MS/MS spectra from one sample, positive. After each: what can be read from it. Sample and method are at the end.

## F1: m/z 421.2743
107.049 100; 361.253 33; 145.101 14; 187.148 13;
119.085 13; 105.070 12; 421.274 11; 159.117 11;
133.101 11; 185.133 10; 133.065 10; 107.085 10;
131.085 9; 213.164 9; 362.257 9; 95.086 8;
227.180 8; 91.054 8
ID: Best ion formula, uncertain: C28H37O3+. Estimated probability 0.77. RT 860 s.
Peak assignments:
91.054 = C7H7+
95.086 = C7H11+
105.070 = C8H9+
107.049 = C7H7O+
107.085 = C8H11+
119.085 = C9H11+
131.085 = C10H11+
133.065 = C9H9O+
133.101 = C10H13+
145.101 = C11H13+
159.117 = C12H15+
185.133 = C14H17+
187.148 = C14H19+
213.164 = C16H21+
227.180 = C17H23+ (loss of C11H14O3)
361.253 = C26H33O+ (loss of C2H4O2)
421.274 = C28H37O3+ (precursor)

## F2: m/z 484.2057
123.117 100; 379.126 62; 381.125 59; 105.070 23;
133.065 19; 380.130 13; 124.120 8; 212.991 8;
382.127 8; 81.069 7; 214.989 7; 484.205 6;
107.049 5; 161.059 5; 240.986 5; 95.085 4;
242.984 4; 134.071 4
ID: By mass alone: 123.117 C9H15+, 105.070 C8H9+, 81.069 C6H9+. Formula: undetermined. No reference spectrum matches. RT 830 s.

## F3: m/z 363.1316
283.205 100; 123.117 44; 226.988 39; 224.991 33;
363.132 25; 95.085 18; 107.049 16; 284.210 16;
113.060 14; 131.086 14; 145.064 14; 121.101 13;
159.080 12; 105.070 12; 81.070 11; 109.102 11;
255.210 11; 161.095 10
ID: By mass alone: 131.086 C10H11+, 123.117 C9H15+, 121.101 C9H13+, 109.102 C8H13+, 105.070 C8H9+, 95.085 C7H11+, 81.070 C6H9+. Formula: undetermined. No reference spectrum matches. RT 820 s.

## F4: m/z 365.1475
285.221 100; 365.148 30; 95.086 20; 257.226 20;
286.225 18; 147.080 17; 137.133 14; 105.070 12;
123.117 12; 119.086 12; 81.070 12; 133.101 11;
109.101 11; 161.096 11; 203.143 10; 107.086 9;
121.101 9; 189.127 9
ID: By mass alone: 137.133 C10H17+, 133.101 C10H13+, 123.117 C9H15+, 121.101 C9H13+, 119.086 C9H11+, 109.101 C8H13+, 107.086 C8H11+, 105.070 C8H9+, 95.086 C7H11+, 81.070 C6H9+. Formula: undetermined. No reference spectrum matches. RT 872 s.

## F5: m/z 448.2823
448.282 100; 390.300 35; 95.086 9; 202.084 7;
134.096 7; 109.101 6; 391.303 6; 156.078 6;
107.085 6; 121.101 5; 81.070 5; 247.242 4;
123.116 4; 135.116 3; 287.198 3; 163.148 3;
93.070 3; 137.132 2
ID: Best ion formula, uncertain: C27H39NNaO3+. Another ion of the same compound would help confirm this. Estimated probability 0.68. RT 840 s.
Peak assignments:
81.070 = C6H9+
93.070 = C7H9+
95.086 = C7H11+
107.085 = C8H11+
109.101 = C8H13+
121.101 = C9H13+
123.116 = C9H15+
134.096 = C9H12N+
135.116 = C10H15+
137.132 = C10H17+
156.078 = C9H11NNa+
163.148 = C12H19+
202.084 = C10H13NNaO2+
247.242 = C18H31+
287.198 = C17H28NaO2+ (loss of C10H11NO)
448.282 = C27H39NNaO3+ (precursor)

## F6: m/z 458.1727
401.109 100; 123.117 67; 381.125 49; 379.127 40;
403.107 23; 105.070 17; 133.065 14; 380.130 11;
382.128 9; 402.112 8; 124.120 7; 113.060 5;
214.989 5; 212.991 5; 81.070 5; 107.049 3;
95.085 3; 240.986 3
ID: By mass alone: 123.117 C9H15+, 105.070 C8H9+. Formula: undetermined. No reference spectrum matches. RT 798 s.

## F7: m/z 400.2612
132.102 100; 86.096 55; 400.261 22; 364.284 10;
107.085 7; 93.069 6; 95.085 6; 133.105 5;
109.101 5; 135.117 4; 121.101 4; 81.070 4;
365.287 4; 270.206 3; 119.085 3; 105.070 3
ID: Best ion formula, uncertain: C26H35NNaO+. Another ion of the same compound would help confirm this. Much of the strong signal is not assigned to this ion. RT 809 s.

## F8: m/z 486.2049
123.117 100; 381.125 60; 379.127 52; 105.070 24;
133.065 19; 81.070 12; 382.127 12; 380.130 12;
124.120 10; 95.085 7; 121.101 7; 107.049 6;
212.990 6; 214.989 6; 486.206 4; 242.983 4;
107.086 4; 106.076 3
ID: By mass alone: 123.117 C9H15+, 121.101 C9H13+, 105.070 C8H9+, 95.085 C7H11+, 81.070 C6H9+. Formula: undetermined. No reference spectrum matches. RT 820 s.

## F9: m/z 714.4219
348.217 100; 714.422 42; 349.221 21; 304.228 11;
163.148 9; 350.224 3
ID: By mass alone: 163.148 C12H19+. Formula candidates: C40H60NO10+ 0.27; C33H65NO13P+ 0.09. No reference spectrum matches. RT 867 s.

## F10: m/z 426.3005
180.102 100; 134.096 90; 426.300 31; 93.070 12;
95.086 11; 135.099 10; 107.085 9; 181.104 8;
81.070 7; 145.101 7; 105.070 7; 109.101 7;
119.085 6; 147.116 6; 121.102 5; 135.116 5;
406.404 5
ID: C27H40NO3+; most likely C27H39NO3 as [M+H]+. No structure assigned. Estimated probability 0.89. RT 864 s.
Peak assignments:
81.070 = C6H9+
93.070 = C7H9+
95.086 = C7H11+
105.070 = C8H9+
107.085 = C8H11+
109.101 = C8H13+
119.085 = C9H11+
121.102 = C9H13+
134.096 = C9H12N+
135.116 = C10H15+
145.101 = C11H13+
147.116 = C11H15+
180.102 = C10H14NO2+
426.300 = C27H40NO3+ (precursor)
Possible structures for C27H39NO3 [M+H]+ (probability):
Spongidepsin, C#CCCCC1CC(C)CCC(C)CC(C)C(=O)N(C)C(Cc2ccccc2)C(=O)O1: 44%
other: 56%

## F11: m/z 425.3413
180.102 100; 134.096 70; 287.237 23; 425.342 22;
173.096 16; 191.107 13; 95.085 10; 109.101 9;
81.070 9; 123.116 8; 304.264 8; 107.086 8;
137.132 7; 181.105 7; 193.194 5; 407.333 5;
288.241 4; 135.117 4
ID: Best ion formula, uncertain: C29H45O2+. Much of the strong signal is not assigned to this ion. RT 921 s.

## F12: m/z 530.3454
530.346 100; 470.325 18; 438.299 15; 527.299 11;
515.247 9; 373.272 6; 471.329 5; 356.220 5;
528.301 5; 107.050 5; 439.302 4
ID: C29H49NNaO6+; most likely C29H49NO6 as [M+Na]+. No structure assigned. Estimated probability 0.86. RT 867 s.
Peak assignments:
107.050 = C7H7O+
356.220 = C20H31NNaO3+ (loss of C9H18O3)
530.346 = C29H49NNaO6+ (precursor)

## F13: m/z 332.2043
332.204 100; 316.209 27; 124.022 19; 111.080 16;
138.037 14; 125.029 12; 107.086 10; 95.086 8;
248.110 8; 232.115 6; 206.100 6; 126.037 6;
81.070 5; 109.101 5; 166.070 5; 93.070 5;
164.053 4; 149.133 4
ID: Best ion formula, uncertain: C20H30NOS+. Estimated probability 0.58. RT 808 s.
Peak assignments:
81.070 = C6H9+
93.070 = C7H9+
95.086 = C7H11+
107.086 = C8H11+
109.101 = C8H13+
111.080 = C7H11O+
124.022 = C6H6NS+
126.037 = C6H8NS+
138.037 = C7H8NS+ (loss of C13H22O)
149.133 = C11H17+ (loss of C9H13NOS)
164.053 = C9H10NS+ (loss of C11H20O)
206.100 = C12H16NS+ (loss of C8H14O)
232.115 = C14H18NS+ (loss of C6H12O)
248.110 = C14H18NOS+ (loss of C6H12)
332.204 = C20H30NOS+ (precursor)

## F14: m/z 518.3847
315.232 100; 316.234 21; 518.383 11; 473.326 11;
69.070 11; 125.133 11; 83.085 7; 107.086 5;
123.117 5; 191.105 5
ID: Best ion formula, uncertain: C31H52NO5+. Estimated probability 0.54. RT 893 s.
Peak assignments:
69.070 = C5H9+
83.085 = C6H11+
107.086 = C8H11+
123.117 = C9H15+
125.133 = C9H17+
191.105 = C12H15O2+
315.232 = C21H31O2+
473.326 = C29H45O5+ (loss of C2H7N)
518.383 = C31H52NO5+ (precursor)

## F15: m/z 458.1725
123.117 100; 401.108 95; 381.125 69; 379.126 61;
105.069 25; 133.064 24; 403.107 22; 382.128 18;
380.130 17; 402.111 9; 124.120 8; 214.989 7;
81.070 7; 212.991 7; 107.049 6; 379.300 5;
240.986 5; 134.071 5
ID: By mass alone: 123.117 C9H15+, 105.069 C8H9+, 81.070 C6H9+. Formula: undetermined. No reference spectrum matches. RT 828 s.

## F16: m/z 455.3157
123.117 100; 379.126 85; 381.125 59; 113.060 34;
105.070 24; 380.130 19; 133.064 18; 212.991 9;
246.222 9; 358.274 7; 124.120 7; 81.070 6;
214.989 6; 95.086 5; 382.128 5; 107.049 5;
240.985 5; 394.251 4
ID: Best ion formula, uncertain: C29H43O4+. Estimated probability 0.63. RT 802 s.
Peak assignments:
81.070 = C6H9+
95.086 = C7H11+
105.070 = C8H9+
107.049 = C7H7O+
113.060 = C6H9O2+
123.117 = C9H15+
133.064 = C9H9O+

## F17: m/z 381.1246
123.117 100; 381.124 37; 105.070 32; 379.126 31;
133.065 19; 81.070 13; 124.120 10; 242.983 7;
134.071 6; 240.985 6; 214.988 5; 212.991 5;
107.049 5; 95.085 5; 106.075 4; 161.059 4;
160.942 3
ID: By mass alone: 123.117 C9H15+, 105.070 C8H9+, 81.070 C6H9+. Formula: undetermined. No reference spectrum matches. RT 828 s.

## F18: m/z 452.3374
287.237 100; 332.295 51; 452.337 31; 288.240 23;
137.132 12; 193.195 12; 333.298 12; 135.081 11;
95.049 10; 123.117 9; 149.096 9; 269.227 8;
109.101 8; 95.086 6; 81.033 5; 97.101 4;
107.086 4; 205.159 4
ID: By mass alone: 137.132 C10H17+, 123.117 C9H15+, 109.101 C8H13+, 95.086 C7H11+. Formula: undetermined. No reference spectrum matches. RT 896 s.

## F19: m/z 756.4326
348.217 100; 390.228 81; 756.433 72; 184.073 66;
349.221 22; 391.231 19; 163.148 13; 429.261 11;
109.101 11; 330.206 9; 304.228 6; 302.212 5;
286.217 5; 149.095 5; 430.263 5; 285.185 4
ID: By mass alone: 163.148 C12H19+, 109.101 C8H13+. Formula candidates: C42H62NO11+ 0.12; C35H67NO14P+ 0.10. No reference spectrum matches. RT 907 s.

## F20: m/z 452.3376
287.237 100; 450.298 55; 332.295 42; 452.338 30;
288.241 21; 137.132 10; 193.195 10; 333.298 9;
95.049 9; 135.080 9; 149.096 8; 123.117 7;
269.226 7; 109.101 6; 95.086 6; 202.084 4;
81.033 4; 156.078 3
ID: Best ion formula, uncertain: C26H46NO5+. This spectrum alone may not be enough to confirm it. Estimated probability 0.62. RT 918 s.
Peak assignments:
81.033 = C5H5O+
95.049 = C6H7O+
95.086 = C7H11+
109.101 = C8H13+
123.117 = C9H15+
135.080 = C9H11O+
137.132 = C10H17+
149.096 = C10H13O+
193.195 = C14H25+
287.237 = C20H31O+ (loss of C6H15NO4)
332.295 = C22H38NO+ (loss of C4H8O4)
452.338 = C26H46NO5+ (precursor)

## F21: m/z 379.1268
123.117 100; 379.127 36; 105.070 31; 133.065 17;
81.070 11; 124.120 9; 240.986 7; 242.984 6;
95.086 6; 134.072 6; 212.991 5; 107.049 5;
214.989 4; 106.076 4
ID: By mass alone: 123.117 C9H15+, 105.070 C8H9+, 95.086 C7H11+, 81.070 C6H9+. Formula: undetermined. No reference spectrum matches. RT 826 s.

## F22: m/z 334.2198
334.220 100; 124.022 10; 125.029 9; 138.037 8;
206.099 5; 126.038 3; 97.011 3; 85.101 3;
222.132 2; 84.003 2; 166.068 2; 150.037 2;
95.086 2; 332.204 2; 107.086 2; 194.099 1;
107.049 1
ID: Best ion formula, uncertain: C20H32NOS+. Estimated probability 0.68. RT 835 s.
Peak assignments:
85.101 = C6H13+
95.086 = C7H11+
97.011 = C5H5S+
107.049 = C7H7O+
107.086 = C8H11+
124.022 = C6H6NS+
126.038 = C6H8NS+
138.037 = C7H8NS+ (loss of C13H24O)
150.037 = C8H8NS+ (loss of C12H24O)
166.068 = C9H12NS+ (loss of C11H20O)
194.099 = C11H16NS+ (loss of C9H16O)
206.099 = C12H16NS+ (loss of C8H16O)
222.132 = C13H20NS+ (loss of C7H12O)
334.220 = C20H32NOS+ (precursor)

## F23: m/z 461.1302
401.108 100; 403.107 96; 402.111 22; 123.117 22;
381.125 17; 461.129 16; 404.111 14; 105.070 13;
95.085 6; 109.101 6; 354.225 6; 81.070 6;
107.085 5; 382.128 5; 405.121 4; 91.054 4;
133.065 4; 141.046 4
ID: The ion is C22H31BrNaO4+. Another ion of the same compound would help confirm this. RT 823 s.

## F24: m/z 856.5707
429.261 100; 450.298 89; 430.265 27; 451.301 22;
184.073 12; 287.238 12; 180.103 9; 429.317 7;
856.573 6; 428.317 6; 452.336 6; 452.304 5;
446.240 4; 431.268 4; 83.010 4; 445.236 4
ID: Best ion formula, uncertain: C46H83NO11P+. Estimated probability 0.51. RT 912 s.
Peak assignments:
180.103 = C10H14NO2+
184.073 = C5H15NO4P+
287.238 = C20H31O+
428.317 = C27H42NO3+
452.336 = C26H46NO5+
856.573 = C46H83NO11P+ (precursor)

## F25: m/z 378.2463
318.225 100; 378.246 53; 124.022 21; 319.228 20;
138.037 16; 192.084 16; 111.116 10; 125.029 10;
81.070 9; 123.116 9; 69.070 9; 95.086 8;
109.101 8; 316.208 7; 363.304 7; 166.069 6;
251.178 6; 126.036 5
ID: Best ion formula, uncertain: C22H36NO2S+. Estimated probability 0.58. RT 922 s.
Peak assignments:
69.070 = C5H9+
81.070 = C6H9+
95.086 = C7H11+
109.101 = C8H13+
111.116 = C8H15+
123.116 = C9H15+
124.022 = C6H6NS+
126.036 = C6H8NS+
138.037 = C7H8NS+
166.069 = C9H12NS+
192.084 = C11H14NS+ (loss of C11H22O2)
251.178 = C19H23+ (loss of C3H13NO2S)
316.208 = C20H30NS+ (loss of C2H6O2)
318.225 = C20H32NS+ (loss of C2H4O2)
378.246 = C22H36NO2S+ (precursor)

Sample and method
Species: Dendrilla (sponge)
Extract: dichloromethane-methanol (1:1)
Setting: Solomon Islands
Method: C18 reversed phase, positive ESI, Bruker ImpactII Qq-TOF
Material: frozen sponge tissue
Dataset: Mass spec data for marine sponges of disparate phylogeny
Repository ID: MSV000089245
